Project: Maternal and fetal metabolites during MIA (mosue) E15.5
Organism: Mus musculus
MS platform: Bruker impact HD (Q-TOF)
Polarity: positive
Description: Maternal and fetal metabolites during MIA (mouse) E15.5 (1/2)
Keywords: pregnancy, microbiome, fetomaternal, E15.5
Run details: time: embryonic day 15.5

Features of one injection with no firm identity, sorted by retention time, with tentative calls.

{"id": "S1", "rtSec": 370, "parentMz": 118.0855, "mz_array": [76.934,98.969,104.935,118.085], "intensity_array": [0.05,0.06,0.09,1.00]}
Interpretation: Tentative composition C5H12NO2+. This scan alone may not settle the call.

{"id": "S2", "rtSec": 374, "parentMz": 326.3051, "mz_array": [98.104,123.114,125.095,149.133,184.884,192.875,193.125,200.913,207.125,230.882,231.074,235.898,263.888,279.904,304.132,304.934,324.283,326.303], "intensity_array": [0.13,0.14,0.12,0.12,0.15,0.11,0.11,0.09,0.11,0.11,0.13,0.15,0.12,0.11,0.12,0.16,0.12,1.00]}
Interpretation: The ion is C20H40NO2+. Much of the strong signal is not assigned to this ion.

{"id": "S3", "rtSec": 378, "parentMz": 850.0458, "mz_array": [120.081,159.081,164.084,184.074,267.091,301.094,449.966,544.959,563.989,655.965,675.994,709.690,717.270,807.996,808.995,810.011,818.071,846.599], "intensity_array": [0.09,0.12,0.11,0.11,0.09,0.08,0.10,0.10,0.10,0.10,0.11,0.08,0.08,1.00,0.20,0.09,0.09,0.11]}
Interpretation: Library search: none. No formula scored well. Losses from the precursor: C3H6 to 807.996. By mass alone: 120.081 C8H10N+.

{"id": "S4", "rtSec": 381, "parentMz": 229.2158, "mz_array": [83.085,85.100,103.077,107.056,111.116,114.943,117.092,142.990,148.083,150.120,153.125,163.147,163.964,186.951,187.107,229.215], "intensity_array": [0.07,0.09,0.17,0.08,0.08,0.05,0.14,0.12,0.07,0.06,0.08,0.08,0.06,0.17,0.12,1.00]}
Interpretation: Ion C14H29O2+, likely [M+H]+ of C14H28O2; structure open.

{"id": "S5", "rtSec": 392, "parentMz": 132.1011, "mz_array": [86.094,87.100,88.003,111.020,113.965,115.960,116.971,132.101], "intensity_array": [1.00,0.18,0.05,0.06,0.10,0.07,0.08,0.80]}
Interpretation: Tentative composition C6H14NO2+. This scan alone may not settle the call.

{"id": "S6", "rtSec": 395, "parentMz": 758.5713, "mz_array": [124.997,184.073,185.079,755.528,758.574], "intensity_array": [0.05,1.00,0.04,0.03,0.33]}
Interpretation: Probably PC 34:2, C42H80NO8P, as [M+H]+.
Assigned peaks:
- 184.073 C5H15NO4P+
- 758.574 C42H81NO8P+ precursor

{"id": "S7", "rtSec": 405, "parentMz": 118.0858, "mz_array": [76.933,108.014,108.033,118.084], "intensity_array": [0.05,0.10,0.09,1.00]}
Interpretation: Tentative composition C5H12NO2+.

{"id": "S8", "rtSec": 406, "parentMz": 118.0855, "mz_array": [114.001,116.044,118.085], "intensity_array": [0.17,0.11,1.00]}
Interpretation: Tentative composition C5H12NO2+. This scan alone may not settle the call.

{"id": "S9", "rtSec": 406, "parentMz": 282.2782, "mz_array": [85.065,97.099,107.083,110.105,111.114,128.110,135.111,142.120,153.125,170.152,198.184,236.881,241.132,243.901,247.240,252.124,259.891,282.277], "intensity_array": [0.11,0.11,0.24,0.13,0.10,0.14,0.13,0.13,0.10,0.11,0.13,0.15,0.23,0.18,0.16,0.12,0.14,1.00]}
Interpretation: Tentative composition C18H36NO+.

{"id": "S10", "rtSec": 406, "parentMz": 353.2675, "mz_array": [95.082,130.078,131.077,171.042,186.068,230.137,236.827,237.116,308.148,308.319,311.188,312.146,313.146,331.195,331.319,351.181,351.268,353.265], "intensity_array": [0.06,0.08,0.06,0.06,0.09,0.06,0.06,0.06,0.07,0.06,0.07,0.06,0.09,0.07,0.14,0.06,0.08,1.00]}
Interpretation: Tentative composition C19H38NaO4+. Another ion of the same compound would help confirm this.

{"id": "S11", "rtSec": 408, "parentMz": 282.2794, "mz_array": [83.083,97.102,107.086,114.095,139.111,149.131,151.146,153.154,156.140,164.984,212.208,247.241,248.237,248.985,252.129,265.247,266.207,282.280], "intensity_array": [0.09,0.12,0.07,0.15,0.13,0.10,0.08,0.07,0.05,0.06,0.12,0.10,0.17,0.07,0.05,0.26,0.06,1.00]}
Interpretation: The ion is C18H36NO+.

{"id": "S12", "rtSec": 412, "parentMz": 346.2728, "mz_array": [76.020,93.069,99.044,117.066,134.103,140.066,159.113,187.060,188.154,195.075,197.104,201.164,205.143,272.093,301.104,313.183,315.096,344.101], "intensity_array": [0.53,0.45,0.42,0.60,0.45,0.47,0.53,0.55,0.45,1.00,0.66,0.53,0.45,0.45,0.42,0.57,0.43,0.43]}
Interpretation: Tentative composition C22H36NO2+. Much of the strong signal is not assigned to this ion.

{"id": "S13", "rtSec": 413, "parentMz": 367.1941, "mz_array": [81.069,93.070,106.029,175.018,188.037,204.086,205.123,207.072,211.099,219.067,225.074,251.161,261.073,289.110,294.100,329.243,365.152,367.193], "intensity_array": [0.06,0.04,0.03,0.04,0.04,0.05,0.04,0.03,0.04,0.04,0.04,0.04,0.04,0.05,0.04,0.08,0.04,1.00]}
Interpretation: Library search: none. No formula scored well. By mass alone: 93.070 C7H9+, 81.069 C6H9+.

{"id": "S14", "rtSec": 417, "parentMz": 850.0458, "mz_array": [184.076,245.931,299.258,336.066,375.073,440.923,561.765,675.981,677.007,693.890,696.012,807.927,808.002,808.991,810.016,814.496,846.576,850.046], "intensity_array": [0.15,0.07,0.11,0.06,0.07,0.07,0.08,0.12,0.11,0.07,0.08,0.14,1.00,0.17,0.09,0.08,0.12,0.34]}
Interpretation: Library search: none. No formula scored well.

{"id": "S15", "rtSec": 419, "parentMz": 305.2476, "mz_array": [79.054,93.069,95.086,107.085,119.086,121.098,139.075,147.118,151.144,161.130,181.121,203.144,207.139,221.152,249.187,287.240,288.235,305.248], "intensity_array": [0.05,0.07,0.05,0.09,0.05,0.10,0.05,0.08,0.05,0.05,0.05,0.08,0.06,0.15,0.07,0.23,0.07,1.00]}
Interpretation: The ion is C20H33O2+.

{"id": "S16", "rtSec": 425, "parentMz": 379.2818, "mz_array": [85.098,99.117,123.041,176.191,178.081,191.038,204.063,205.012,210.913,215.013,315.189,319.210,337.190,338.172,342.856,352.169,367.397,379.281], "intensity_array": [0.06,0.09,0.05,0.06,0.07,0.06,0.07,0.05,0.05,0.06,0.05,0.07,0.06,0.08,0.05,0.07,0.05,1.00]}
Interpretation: Tentative composition C23H39O4+. This scan alone may not settle the call.

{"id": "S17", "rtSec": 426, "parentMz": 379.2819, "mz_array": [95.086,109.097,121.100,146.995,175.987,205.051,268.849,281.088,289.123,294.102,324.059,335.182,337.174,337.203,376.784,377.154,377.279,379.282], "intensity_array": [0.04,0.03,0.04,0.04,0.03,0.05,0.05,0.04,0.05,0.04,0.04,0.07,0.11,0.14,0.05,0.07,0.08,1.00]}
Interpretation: Tentative composition C23H39O4+. This scan alone may not settle the call.

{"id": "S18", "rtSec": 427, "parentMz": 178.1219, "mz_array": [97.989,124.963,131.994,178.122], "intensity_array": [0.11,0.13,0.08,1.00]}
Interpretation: Tentative composition C11H16NO+. This scan alone may not settle the call.

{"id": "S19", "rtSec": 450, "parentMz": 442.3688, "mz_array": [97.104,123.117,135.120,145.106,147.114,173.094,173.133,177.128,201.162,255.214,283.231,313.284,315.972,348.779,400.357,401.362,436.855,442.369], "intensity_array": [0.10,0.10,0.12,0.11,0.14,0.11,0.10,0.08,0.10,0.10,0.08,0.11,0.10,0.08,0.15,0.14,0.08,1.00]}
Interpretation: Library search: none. No formula scored well. Losses from the precursor: C2H2O to 400.357. By mass alone: 173.133 C13H17+, 123.117 C9H15+.

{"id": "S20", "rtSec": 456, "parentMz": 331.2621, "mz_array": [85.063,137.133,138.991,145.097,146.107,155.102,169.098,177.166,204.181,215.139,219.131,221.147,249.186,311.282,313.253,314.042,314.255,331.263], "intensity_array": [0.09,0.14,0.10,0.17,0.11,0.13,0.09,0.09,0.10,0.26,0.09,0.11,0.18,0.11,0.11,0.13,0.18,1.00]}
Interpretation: Tentative composition C22H35O2+.

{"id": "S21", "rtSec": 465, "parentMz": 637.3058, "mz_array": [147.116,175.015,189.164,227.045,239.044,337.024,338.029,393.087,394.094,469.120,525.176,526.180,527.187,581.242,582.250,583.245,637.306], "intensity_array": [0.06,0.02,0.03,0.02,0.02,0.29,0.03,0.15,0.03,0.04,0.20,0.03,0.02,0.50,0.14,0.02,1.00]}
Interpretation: Tentative composition C33H51O8P2+.
Assigned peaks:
- 147.116 C11H15+
- 175.015 C6H8O4P+
- 189.164 C14H21+
- 239.044 C4H17O7P2+
- 393.087 C15H23O8P2+
- 525.176 C25H35O8P2+
- 581.242 C29H43O8P2+
- 582.250 C29H44O8P2+•
- 637.306 C33H51O8P2+ precursor
Candidates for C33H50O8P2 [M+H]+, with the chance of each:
- 0.28 CC(C)(C)c1ccc(OP2(=O)OCC3(CO2)COP(=O)(Oc2ccc(C(C)(C)C)cc2C(C)(C)C)OC3)c(C(C)(C)C)c1
- 0.72 other

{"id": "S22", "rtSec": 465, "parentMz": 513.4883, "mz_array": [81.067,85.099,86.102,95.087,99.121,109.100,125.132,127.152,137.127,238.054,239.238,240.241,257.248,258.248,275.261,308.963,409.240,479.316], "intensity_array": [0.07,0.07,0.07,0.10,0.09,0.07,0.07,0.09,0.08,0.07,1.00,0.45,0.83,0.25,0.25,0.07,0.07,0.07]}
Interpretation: The ion is C32H65O4+. This scan alone may not settle the call.

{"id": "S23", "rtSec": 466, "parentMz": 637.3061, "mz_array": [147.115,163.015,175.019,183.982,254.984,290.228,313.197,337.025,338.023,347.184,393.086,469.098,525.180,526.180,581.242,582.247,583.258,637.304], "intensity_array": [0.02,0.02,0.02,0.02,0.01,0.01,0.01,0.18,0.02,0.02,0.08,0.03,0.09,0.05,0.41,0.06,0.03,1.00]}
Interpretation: Tentative composition C33H51O8P2+.
Assigned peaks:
- 147.115 C11H15+
- 163.015 C5H8O4P+
- 337.025 C18H10O5P+
- 393.086 C15H23O8P2+
- 525.180 C25H35O8P2+
- 581.242 C29H43O8P2+
- 583.258 C29H45O8P2+
- 637.304 C33H51O8P2+ precursor
Candidates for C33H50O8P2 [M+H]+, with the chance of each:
- 0.27 CC(C)(C)c1ccc(OP2(=O)OCC3(CO2)COP(=O)(Oc2ccc(C(C)(C)C)cc2C(C)(C)C)OC3)c(C(C)(C)C)c1
- 0.73 other

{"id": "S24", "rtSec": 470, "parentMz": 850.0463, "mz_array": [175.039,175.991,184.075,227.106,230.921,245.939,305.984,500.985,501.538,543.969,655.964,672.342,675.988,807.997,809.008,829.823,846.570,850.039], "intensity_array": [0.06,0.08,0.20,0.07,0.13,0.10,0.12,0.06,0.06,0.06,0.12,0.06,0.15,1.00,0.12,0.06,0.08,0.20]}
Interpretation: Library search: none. No formula scored well. Losses from the precursor: C3H6 to 807.997.

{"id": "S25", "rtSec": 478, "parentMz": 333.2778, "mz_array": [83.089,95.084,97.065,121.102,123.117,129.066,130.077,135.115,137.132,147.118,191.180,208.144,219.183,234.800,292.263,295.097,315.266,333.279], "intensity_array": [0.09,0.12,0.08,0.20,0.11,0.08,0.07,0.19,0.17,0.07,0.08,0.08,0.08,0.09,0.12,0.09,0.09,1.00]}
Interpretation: Tentative composition C22H37O2+.
